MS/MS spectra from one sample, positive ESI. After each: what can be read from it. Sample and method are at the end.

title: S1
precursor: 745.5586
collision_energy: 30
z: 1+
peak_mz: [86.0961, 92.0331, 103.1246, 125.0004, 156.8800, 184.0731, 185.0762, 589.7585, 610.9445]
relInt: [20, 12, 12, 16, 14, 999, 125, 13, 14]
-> Tentative composition C41H79NO8P+. tR 9.6 min.

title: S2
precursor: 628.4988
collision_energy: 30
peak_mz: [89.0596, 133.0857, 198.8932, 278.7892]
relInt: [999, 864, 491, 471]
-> Likely formula C32H66O10 ([M+NH4]+, ion C32H70NO10+). tR 9.6 min.
Fragment ions: 89.0596 C4H9O2+; 133.0857 C6H13O3+
Possible structures for C32H66O10 [M+NH4]+ (probability): CCCCCCCCCCCCCCOCCOCCOCCOCCOCCOCCOCCOCCOCCO (0.26); CCCCCCCCOCCOCCOCCOCCOCCOCCOCCOCCOCCOCCCCCC (0.06); CCCCCCCOCCOCCOCCOCCOCCOCCOCCOCCOCCOCCCCCCC (0.05); not listed (0.63)

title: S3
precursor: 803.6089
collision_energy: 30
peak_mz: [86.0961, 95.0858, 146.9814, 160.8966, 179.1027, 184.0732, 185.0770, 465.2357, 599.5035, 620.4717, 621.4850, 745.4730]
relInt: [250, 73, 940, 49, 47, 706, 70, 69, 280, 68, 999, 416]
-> Small ions: 95.0858 C7H11+, 86.0961 C5H12N+. tR 9.7 min.

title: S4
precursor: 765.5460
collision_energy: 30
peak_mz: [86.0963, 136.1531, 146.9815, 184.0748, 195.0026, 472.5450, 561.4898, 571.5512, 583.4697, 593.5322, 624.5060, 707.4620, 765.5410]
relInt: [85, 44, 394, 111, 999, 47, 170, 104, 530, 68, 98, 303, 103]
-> Tentative composition C40H79NO10P+. The selected precursor is its M+1 isotope peak. tR 9.7 min.

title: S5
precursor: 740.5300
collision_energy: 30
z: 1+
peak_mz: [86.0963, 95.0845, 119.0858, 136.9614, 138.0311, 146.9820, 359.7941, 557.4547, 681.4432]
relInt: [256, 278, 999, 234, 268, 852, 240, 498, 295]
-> Small ions: 119.0858 C9H11+, 86.0963 C5H12N+. Commonly read as 86.0963 (leucine or isoleucine immonium), though other structures fit. tR 9.9 min.

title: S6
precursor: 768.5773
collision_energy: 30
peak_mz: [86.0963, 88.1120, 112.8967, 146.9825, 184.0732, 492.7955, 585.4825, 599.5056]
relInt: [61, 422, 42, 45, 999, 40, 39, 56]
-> Small ions: 88.1120 C5H14N+, 86.0963 C5H12N+. The spectrum may be mixed. tR 10.0 min.

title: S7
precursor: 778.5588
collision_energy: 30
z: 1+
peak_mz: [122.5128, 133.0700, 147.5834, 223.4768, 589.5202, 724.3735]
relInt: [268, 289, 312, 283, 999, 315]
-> Tentative composition C41H81NO10P+. tR 10.2 min.

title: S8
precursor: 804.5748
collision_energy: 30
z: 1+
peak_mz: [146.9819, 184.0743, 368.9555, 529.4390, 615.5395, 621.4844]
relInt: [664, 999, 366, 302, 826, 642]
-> Tentative composition C43H83NO10P+. A better scan would help confirm this. tR 10.8 min.

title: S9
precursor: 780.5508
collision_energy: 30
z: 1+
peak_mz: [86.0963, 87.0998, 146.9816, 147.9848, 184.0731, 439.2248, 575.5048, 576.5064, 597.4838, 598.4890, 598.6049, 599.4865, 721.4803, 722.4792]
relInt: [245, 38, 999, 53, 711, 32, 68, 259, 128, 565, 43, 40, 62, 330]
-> Tentatively the lipid PC 34:2 (C42H80NO8P, [M+Na]+). Another ion of the same compound would help confirm this. tR 10.8 min.
Fragment ions: 86.0963 C5H12N+; 146.9816 C2H5NaO4P+

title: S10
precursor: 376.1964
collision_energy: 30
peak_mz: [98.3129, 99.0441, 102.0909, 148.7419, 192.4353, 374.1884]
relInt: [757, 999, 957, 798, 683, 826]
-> Tentative composition C17H30NO8+. Some main peaks are unassigned, so the spectrum may be mixed. The spectrum may be mixed. tR 11.0 min.

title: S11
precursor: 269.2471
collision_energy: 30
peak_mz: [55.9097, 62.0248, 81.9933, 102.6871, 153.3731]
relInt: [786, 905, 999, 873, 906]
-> Tentative composition C17H33O2+. A better scan would help confirm this. Some main peaks are unassigned, so the spectrum may be mixed. The spectrum may be mixed. tR 11.1 min.

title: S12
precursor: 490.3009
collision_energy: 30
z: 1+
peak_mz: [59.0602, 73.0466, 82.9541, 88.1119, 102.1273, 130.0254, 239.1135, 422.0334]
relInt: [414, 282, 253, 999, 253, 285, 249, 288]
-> Small ions: 102.1273 C6H16N+, 88.1119 C5H14N+, 59.0602 C2H7N2+. The spectrum may be mixed. tR 11.2 min.

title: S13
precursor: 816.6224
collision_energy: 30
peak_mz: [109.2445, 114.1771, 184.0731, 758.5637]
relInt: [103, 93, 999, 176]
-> Tentatively the lipid SM 39:4;O4 (C44H83N2O8P, [M+NH4]+). tR 11.4 min.
Fragment ions: 184.0731 C5H15NO4P+

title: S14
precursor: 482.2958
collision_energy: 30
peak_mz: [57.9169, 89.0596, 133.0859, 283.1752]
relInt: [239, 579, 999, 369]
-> Tentative composition C22H44NO10+. The call may need more than this one scan. The spectrum may be mixed. tR 11.7 min.
Fragment ions: 89.0596 C4H9O2+; 133.0859 C6H13O3+; 283.1752 C12H27O7+

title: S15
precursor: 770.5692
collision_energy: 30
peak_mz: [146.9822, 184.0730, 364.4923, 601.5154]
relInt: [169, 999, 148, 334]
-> Tentatively PE-NMe2(18:2(9Z,12Z)/18:1(9Z)), CCCCCC=CCC=CCCCCCCCC(=O)OCC(COP(=O)(O)OCCN(C)C)OC(=O)CCCCCCCC=CCCCCCCCC or a related isomer (C43H80NO8P, [M+H]+). Class: Glycerophospholipids. tR 12.0 min.
Fragment ions: 184.0730 C5H15NO4P+

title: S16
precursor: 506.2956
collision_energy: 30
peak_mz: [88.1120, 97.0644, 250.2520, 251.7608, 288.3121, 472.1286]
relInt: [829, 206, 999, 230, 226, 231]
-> Small ions: 97.0644 C6H9O+, 88.1120 C5H14N+. The spectrum may be mixed. tR 12.2 min.

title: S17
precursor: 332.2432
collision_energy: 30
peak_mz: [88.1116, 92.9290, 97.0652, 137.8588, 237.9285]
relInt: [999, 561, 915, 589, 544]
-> Tentative composition C17H34NO5+. The spectrum may be mixed. tR 12.9 min.
Fragment ions: 88.1116 C5H14N+; 97.0652 C6H9O+

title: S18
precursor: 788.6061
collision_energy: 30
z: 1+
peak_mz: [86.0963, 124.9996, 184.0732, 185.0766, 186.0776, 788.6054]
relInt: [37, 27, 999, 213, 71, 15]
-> The ion is C44H85NO8P+. Class: Glycerophospholipids. The selected precursor is its M+2 isotope peak. tR 13.1 min.

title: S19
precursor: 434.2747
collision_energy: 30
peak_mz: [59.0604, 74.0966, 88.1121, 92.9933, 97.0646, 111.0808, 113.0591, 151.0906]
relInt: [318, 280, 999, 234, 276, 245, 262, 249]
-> Small ions: 113.0591 C6H9O2+, 97.0646 C6H9O+, 88.1121 C5H14N+, 74.0966 C4H12N+, 59.0604 C2H7N2+. The spectrum may be mixed. tR 13.4 min.

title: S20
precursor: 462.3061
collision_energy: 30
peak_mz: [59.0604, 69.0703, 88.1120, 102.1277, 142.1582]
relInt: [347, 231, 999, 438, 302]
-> Small ions: 102.1277 C6H16N+, 88.1120 C5H14N+, 59.0604 C2H7N2+. tR 13.6 min.

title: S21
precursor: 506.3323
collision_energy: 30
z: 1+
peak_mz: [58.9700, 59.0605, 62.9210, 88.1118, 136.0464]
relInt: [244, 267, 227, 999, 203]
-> Small ions: 88.1118 C5H14N+, 59.0605 C2H7N2+. The spectrum may be mixed. tR 13.6 min.

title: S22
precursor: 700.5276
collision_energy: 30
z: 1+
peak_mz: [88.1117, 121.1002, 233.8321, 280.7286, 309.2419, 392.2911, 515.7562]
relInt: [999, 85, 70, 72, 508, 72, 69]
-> Tentative composition C39H75NO7P+. A better scan would help confirm this. The spectrum may be mixed. tR 13.6 min.
Fragment ions: 88.1117 C5H14N+; 121.1002 C9H13+; 309.2419 C19H33O3+; 392.2911 C20H43NO4P+

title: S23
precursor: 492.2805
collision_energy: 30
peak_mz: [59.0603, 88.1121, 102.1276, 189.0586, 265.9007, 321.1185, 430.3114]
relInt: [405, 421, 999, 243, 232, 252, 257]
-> Small ions: 102.1276 C6H16N+, 88.1121 C5H14N+, 59.0603 C2H7N2+. The spectrum may be mixed. tR 13.6 min.

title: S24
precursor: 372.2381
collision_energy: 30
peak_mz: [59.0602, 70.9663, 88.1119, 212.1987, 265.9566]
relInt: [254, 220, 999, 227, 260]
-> Small ions: 88.1119 C5H14N+, 59.0602 C2H7N2+. The spectrum may be mixed. tR 13.6 min.

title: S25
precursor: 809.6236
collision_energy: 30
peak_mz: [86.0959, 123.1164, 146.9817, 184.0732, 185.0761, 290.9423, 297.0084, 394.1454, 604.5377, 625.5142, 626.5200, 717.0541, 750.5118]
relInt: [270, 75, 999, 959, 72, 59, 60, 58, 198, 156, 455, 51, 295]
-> Small ions: 123.1164 C9H15+, 86.0959 C5H12N+. The spectrum may be mixed. tR 13.7 min.

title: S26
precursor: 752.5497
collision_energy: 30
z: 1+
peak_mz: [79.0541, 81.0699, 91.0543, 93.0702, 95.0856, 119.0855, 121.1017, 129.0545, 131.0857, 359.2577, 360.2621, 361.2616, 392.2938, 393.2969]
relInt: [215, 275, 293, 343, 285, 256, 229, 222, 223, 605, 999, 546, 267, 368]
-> Small ions: 131.0857 C10H11+, 129.0545 C6H9O3+, 119.0855 C9H11+, 95.0856 C7H11+, 93.0702 C7H9+, 91.0543 C7H7+, 81.0699 C6H9+, 79.0541 C6H7+. Commonly read as 91.0543 (benzyl or tropylium), though other structures fit. tR 13.7 min.

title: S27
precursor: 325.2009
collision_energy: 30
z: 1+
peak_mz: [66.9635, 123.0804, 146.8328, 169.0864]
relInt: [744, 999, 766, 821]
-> Tentative composition C18H29O5+. The spectrum may be mixed. tR 13.8 min.
Fragment ions: 123.0804 C8H11O+; 169.0864 C9H13O3+

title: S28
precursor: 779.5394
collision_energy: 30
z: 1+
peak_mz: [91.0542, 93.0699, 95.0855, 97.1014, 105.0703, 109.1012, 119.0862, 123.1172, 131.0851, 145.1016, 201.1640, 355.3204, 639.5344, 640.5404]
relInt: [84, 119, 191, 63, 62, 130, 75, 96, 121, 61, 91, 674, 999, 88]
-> Tentative composition C42H78NNaO8P+. tR 13.8 min.

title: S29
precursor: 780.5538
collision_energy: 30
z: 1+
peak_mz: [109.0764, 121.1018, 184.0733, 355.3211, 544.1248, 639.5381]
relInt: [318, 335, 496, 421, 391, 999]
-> The ion is C44H79NO8P+. A better scan would help confirm this. tR 14.0 min.

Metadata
Source: Caenorhabditis elegans
Mass spectrometer: Thermo Orbitrap ID-X Tribrid
Sample: method: positive mode lipidomics, C18; medium: NGM plates with OP50, 51 mM NaCl; material: whole worms (day 1 adults); genotype: osm-8(dr170) mutant; time: day 1 adult; sample source: C.Elegans tissue
Dataset: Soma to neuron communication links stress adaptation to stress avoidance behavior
